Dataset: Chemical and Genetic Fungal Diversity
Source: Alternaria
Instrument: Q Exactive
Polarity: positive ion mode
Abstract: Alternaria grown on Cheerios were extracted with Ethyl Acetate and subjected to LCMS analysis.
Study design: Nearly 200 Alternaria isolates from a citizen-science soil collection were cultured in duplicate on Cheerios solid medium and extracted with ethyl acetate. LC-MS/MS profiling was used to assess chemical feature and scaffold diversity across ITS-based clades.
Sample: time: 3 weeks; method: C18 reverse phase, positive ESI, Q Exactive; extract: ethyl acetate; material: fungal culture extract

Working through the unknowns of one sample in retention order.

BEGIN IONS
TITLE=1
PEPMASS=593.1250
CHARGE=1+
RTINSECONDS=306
273.075 21 C15H13O5+
275.036 15
495.107 17 C29H19O8+ loss of CH6O5
511.101 15 C29H19O9+ loss of CH6O4
513.117 45 C29H21O9+ loss of CH4O4
539.096 53 C30H19O10+ loss of 3 H2O
540.099 18
557.106 100 C30H21O11+ loss of 2 H2O
558.109 27
575.118 34 C30H23O12+ loss of H2O
END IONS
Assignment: Ion C30H25O13+, likely [M+H]+ of C30H24O13; structure open. (p = 0.85)

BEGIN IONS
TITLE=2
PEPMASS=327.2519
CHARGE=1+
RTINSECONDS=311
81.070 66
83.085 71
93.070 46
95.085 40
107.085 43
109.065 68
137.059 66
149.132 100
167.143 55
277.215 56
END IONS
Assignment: Fragments with one fitting formula: 167.143 C11H19O+, 149.132 C11H17+, 109.065 C7H9O+, 107.085 C8H11+, 95.085 C7H11+, 93.070 C7H9+, 83.085 C6H11+, 81.070 C6H9+.

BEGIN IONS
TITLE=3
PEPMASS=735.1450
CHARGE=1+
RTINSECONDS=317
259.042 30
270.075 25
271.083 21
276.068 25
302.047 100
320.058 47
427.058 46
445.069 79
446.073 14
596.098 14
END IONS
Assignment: Tentative formulas, best first: C29H36ClN2O16S+ (100% of fragment height).

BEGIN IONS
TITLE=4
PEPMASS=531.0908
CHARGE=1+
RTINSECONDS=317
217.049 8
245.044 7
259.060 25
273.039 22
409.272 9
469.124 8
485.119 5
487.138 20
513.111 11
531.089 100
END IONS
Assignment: The ion is C28H19O11+. A better scan would help confirm this.

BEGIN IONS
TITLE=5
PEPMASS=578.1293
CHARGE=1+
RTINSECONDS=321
243.065 69 C14H11O4+
245.044 37 C13H9O5+
271.059 30 C15H11O5+
272.067 44 C15H12O5+•
273.075 53 C15H13O5+
325.033 32 C17H9O7+
499.101 65 C28H19O9+ loss of CH5NO3
517.112 86 C28H21O10+ loss of CH3NO2
543.087 100
559.123 24
END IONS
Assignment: Ion C29H24NO12+, likely [M+NH4]+ of C29H20O12; structure open. (p = 0.72)

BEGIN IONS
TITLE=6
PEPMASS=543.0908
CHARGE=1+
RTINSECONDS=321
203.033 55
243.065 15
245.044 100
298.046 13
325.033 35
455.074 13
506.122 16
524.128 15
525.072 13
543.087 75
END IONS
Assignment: Tentative formulas, best first: C29H19O11+ (72% of fragment height); C21H23N2O13S+ (75% of fragment height). Top candidate: [M+H]+ of C29H18O11. Under C29H19O11+: fragments: 455.074 C26H15O8+, 325.033 C17H9O7+, 245.044 C13H9O5+, 243.065 C14H11O4+, 203.033 C11H7O4+.

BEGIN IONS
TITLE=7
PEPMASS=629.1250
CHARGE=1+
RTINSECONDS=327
265.046 4 C14H10NaO4+
273.075 4 C15H13O5+
535.098 7 C29H20NaO9+ loss of C2H6O4
553.110 17
567.126 6 C30H24NaO10+ loss of CH2O3
579.088 4
585.135 23 C30H26NaO11+ loss of CO2
586.139 4
597.099 7 C30H22NaO12+ loss of CH4O
629.124 100 C31H26NaO13+ (precursor)
END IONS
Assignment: Ion C31H26NaO13+, likely [M+Na]+ of C31H26O13; structure open. (p = 0.77)

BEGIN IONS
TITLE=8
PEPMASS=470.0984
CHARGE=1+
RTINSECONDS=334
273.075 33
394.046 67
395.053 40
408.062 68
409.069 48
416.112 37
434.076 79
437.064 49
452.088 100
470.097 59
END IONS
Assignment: Neutral losses: H2O to 452.088.

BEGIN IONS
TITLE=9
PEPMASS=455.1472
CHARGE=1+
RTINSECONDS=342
391.132 13 C27H19O3+ loss of CH2O2 + H2O
411.121 11 C26H19O5+ loss of C2H4O
419.126 21 C28H19O4+ loss of 2 H2O
422.113 16 C27H18O5+•
423.121 8 C27H19O5+ loss of CH4O
426.141 14
437.137 58 C28H21O5+ loss of H2O
438.141 11
440.124 8 C27H20O6+•
455.147 100 C28H23O6+ (precursor)
END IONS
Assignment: Ion C28H23O6+, likely [M+H]+ of C28H22O6; structure open. (p = 0.78)

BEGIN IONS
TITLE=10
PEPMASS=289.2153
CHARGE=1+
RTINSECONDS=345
95.085 16 C7H11+
119.085 19 C9H11+
133.101 22 C10H13+
147.116 23 C11H15+
215.179 32 C16H23+ loss of C3H6O2
239.179 23 C18H23+ loss of CH6O2
243.064 22
257.189 28 C18H25O+ loss of CH4O
271.059 62
289.215 100 C19H29O2+ (precursor)
END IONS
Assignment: The ion is C19H29O2+. (p = 1.00)

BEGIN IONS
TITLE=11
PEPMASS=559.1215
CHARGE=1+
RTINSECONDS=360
215.070 26 C13H11O3+
231.065 29 C13H11O4+
243.064 100 C14H11O4+
259.059 28 C14H11O5+
269.044 28 C15H9O5+
270.051 22 C15H10O5+•
271.059 32 C15H11O5+
272.067 33 C15H12O5+•
273.075 56 C15H13O5+
559.122 60 C30H23O11+ (precursor)
END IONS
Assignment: Ion C30H23O11+, likely [M+H]+ of C30H22O11; structure open. (p = 0.82)

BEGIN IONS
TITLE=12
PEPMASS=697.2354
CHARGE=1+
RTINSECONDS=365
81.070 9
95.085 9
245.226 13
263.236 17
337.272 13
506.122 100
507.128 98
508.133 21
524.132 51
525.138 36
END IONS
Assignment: Fragments with one fitting formula: 95.085 C7H11+, 81.070 C6H9+.

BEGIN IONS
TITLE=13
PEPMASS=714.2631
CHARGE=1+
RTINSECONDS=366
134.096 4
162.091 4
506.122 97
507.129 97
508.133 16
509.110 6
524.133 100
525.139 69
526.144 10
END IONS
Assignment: Tentative formulas, best first: C38H40N3O11+ (96% of fragment height).

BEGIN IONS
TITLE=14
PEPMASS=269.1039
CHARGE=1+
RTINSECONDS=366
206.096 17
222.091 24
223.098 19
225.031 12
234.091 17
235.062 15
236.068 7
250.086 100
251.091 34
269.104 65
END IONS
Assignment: Neutral losses: CH2O2 to 223.098.

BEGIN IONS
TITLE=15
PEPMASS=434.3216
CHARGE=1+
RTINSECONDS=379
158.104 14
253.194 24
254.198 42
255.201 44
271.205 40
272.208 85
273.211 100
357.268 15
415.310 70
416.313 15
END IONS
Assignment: Not annotated.

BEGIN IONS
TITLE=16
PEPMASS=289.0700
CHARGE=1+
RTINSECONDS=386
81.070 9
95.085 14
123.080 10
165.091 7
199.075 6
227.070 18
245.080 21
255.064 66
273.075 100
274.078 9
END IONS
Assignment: Ion C15H13O6+, likely [M+H]+ of C15H12O6; structure open.

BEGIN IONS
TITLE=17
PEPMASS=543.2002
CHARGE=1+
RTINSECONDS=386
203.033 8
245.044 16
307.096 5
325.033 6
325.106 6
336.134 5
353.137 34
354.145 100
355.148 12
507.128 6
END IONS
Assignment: Tentative formulas, best first: C32H31O8+ (72% of fragment height). Under C32H31O8+: fragment formulas: 353.137 C21H21O5+, 325.106 C19H17O5+, 325.033 C17H9O7+, 307.096 C19H15O4+, 245.044 C13H9O5+, 203.033 C11H7O4+.

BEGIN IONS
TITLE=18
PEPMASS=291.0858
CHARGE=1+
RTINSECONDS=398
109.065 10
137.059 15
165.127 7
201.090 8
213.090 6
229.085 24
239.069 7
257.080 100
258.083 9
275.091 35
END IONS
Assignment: Tentative formulas, best first: C15H15O6+ (84% of fragment height). Top candidate: [M+H]+ of C15H14O6. Under C15H15O6+: peaks explained: 229.085 C14H13O3+, 213.090 C14H13O2+, 201.090 C13H13O2+, 137.059 C8H9O2+, 109.065 C7H9O+.

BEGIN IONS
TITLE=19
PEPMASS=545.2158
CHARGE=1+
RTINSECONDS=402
184.073 8
191.070 71 C11H11O3+
257.080 11 C15H13O4+
271.059 12 C15H11O5+
271.095 10 C16H15O4+
285.075 30 C16H13O5+
286.082 13 C16H14O5+•
299.090 8 C17H15O5+
355.153 100 C21H23O5+
356.158 20
END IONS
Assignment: Ion C32H33O8+, likely [M+H]+ of C32H32O8; structure open. (p = 0.77)

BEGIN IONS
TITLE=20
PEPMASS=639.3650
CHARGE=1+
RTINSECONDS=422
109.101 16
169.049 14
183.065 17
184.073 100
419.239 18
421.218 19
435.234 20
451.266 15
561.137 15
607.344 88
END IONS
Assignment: Fragments with one fitting formula: 169.049 C8H9O4+, 109.101 C8H13+.

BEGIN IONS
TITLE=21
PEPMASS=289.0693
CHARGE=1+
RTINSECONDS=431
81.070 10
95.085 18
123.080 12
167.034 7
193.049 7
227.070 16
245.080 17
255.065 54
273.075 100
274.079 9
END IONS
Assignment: Ion C15H13O6+, likely [M+H]+ of C15H12O6; structure open.

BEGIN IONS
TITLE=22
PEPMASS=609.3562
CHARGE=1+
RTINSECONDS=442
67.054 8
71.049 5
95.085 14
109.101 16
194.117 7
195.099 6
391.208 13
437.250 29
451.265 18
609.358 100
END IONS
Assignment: Fragments with one fitting formula: 109.101 C8H13+, 95.085 C7H11+, 71.049 C4H7O+, 67.054 C5H7+.

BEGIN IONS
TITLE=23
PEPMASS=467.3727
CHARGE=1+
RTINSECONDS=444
57.070 35 C4H9+
67.054 68 C5H7+
71.085 30 C5H11+
81.070 24 C6H9+
83.085 17 C6H11+
85.101 18 C6H13+
95.085 30 C7H11+
109.101 100 C8H13+
173.117 24 C9H17O3+
467.371 69 C28H51O5+ (precursor)
END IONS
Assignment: Best ion formula, uncertain: C28H51O5+. (p = 0.81)

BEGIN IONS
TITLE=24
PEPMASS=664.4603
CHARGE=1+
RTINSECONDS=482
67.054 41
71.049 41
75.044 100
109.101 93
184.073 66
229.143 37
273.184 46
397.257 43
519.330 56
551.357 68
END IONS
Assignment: Fragments with one fitting formula: 109.101 C8H13+, 75.044 C3H7O2+, 71.049 C4H7O+, 67.054 C5H7+.

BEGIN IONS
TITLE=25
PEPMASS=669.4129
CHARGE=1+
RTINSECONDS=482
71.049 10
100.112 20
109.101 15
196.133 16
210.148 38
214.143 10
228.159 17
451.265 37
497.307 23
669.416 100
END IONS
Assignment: Fragments with one fitting formula: 109.101 C8H13+, 100.112 C6H14N+, 71.049 C4H7O+.

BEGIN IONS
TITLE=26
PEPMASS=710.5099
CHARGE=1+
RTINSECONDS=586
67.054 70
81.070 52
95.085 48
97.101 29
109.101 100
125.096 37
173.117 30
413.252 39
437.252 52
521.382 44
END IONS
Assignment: Tentative formulas, best first: C40H73NO7P+ (100% of fragment height). Top candidate: [M+H]+ of C40H72NO7P. Under C40H73NO7P+: fragments: 173.117 C9H17O3+, 125.096 C8H13O+, 109.101 C8H13+, 97.101 C7H13+, 95.085 C7H11+, 81.070 C6H9+, 67.054 C5H7+.

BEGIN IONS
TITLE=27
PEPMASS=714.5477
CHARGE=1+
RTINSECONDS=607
67.054 27 C5H7+
71.049 34 C4H7O+
81.070 18 C6H9+
95.085 100 C7H11+
109.101 45 C8H13+
155.106 18 C9H15O2+
383.242 54 C21H35O6+
479.372 39
493.387 45
507.403 24
END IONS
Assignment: Best ion formula, uncertain: C38H77NNaO9+. Another ion of the same compound would help confirm this. (p = 0.79)

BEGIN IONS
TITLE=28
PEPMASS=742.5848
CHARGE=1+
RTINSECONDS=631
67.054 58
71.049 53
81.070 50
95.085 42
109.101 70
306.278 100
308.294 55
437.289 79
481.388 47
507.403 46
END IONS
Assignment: Fragments with one fitting formula: 109.101 C8H13+, 95.085 C7H11+, 81.070 C6H9+, 71.049 C4H7O+, 67.054 C5H7+.

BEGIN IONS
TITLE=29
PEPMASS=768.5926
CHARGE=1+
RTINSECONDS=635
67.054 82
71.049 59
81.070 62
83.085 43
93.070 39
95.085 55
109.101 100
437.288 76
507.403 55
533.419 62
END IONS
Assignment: Fragments with one fitting formula: 109.101 C8H13+, 95.085 C7H11+, 93.070 C7H9+, 83.085 C6H11+, 81.070 C6H9+, 71.049 C4H7O+, 67.054 C5H7+.
